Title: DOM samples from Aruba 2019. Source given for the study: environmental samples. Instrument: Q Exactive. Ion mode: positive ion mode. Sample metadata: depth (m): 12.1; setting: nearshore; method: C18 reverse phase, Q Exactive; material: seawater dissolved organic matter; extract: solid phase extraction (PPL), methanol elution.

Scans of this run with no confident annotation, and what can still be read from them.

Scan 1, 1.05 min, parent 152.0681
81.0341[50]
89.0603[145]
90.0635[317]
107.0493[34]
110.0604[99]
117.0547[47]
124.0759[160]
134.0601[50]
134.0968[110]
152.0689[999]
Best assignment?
Fragments with one fitting formula: 110.0604 C6H8NO+, 89.0603 C4H9O2+. Possible markers: 89.0603 (polyethylene glycol unit). No confident formula. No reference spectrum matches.

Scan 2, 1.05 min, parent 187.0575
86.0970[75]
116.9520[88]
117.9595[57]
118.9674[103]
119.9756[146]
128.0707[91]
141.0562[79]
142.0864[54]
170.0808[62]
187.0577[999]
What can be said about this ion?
No confident formula. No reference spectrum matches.

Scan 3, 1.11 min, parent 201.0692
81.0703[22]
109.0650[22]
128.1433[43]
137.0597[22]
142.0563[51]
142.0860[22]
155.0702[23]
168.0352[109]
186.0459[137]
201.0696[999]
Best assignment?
Ion formula probably C8H13N2O2S+.
Annotated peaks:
- 201.0696 C8H13N2O2S+ (precursor)
- 186.0459 C7H10N2O2S+•
- 168.0352 C7H8N2OS+•
- 142.0860 C7H12NO2+
- 137.0597 C8H9O2+
- 109.0650 C7H9O+
- 81.0703 C6H9+

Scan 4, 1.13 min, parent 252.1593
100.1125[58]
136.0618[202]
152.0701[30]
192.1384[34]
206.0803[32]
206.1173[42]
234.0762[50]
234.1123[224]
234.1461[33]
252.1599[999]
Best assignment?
Ion formula probably C14H22NO3+.

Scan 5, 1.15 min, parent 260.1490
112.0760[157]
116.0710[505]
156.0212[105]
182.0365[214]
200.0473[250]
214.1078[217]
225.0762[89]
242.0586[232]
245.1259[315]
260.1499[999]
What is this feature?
C12H22NO5+; most likely C12H21NO5 as [M+H]+. No structure assigned.
Ranked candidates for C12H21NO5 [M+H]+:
- Celgosivir, CCCC(=O)OC1CN2CCC(O)C2C(O)C1O, p=0.24
- not listed, p=0.76
Annotated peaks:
- 260.1499 C12H22NO5+ (precursor)
- 214.1078 C10H16NO4+
- 116.0710 C5H10NO2+
- 112.0760 C6H10NO+

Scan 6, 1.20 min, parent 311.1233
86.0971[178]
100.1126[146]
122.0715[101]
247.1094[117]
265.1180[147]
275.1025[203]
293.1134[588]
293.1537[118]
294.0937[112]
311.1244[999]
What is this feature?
C14H19N2O6+; most likely C14H18N2O6 as [M+H]+. No structure assigned. Class: Carboxylic acids and derivatives.
Annotated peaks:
- 311.1244 C14H19N2O6+ (precursor)
- 293.1134 C14H17N2O5+
- 275.1025 C14H15N2O4+
- 265.1180 C13H17N2O4+
- 100.1126 C6H14N+
- 86.0971 C5H12N+

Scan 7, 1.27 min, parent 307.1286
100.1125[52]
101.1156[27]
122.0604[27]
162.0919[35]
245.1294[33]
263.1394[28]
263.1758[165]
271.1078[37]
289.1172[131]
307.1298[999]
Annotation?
Ion formula probably C15H19N2O5+.

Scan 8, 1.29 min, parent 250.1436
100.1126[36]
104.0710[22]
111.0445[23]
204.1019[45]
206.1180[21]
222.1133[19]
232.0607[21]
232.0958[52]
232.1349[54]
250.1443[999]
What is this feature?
The ion is C14H20NO3+.
Annotated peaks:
- 250.1443 C14H20NO3+ (precursor)
- 222.1133 C12H16NO3+
- 206.1180 C12H16NO2+
- 204.1019 C12H14NO2+
- 111.0445 C6H7O2+
- 104.0710 C4H10NO2+
- 100.1126 C6H14N+

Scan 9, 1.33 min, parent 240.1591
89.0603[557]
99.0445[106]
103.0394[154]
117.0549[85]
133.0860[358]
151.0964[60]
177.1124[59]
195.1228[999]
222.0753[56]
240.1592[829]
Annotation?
Ion formula probably C13H22NO3+. Another ion of the same compound would help confirm this.
Annotated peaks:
- 240.1592 C13H22NO3+ (precursor)
- 117.0549 C5H9O3+
- 103.0394 C4H7O3+
- 99.0445 C5H7O2+

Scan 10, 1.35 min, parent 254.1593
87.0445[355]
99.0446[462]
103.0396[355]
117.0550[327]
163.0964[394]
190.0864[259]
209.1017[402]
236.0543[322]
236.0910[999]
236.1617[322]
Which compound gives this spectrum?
Ion formula probably C10H24NO6+. This spectrum alone may not be enough to confirm it.

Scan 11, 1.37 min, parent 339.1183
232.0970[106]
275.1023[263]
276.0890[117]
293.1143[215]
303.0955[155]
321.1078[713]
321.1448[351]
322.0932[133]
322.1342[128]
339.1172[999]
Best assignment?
C15H19N2O7+; most likely C15H18N2O7 as [M+H]+. No structure assigned.
Annotated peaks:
- 339.1172 C15H19N2O7+ (precursor)
- 322.0932 C15H16NO7+
- 321.1078 C15H17N2O6+
- 293.1143 C14H17N2O5+
- 275.1023 C14H15N2O4+
- 232.0970 C13H14NO3+

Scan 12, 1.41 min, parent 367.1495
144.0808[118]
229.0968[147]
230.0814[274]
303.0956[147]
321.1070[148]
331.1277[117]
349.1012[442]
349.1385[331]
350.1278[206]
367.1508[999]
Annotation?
C17H23N2O7+; most likely C17H22N2O7 as [M+H]+. No structure assigned.

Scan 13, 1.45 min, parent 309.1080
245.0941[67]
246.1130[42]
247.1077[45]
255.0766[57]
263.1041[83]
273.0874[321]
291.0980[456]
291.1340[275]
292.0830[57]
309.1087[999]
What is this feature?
C14H17N2O6+; most likely C14H16N2O6 as [M+H]+. No structure assigned.
Annotated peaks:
- 309.1087 C14H17N2O6+ (precursor)
- 291.0980 C14H15N2O5+
- 273.0874 C14H13N2O4+
- 255.0766 C14H11N2O3+
- 247.1077 C13H15N2O3+

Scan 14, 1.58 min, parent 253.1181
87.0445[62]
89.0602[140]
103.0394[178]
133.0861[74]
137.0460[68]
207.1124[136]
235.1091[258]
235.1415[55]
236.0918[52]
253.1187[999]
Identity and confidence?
C12H17N2O4+; most likely C12H16N2O4 as [M+H]+. No structure assigned.
Ranked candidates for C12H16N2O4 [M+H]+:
- 3-ethyl-2,5-pyrazinedipropanoic acid, CCc1nc(CCC(=O)O)cnc1CCC(=O)O, p=0.10
- not listed, p=0.90
Annotated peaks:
- 253.1187 C12H17N2O4+ (precursor)
- 236.0918 C12H14NO4+
- 207.1124 C11H15N2O2+
- 133.0861 C6H13O3+
- 103.0394 C4H7O3+
- 89.0602 C4H9O2+
- 87.0445 C4H7O2+

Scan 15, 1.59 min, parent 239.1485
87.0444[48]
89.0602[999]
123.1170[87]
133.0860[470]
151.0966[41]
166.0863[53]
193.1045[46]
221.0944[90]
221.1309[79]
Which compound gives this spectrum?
[M+H]+ of C10H22O6; a weak lead is pentaethylene glycol, OCCOCCOCCOCCOCCO or something close to it. Class: Organooxygen compounds.
Ranked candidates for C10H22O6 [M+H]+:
- pentaethylene glycol, OCCOCCOCCOCCOCCO, p=0.43
- not listed, p=0.57
Annotated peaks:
- 151.0966 C6H15O4+
- 133.0860 C6H13O3+
- 123.1170 C9H15+
- 89.0602 C4H9O2+
- 87.0444 C4H7O2+
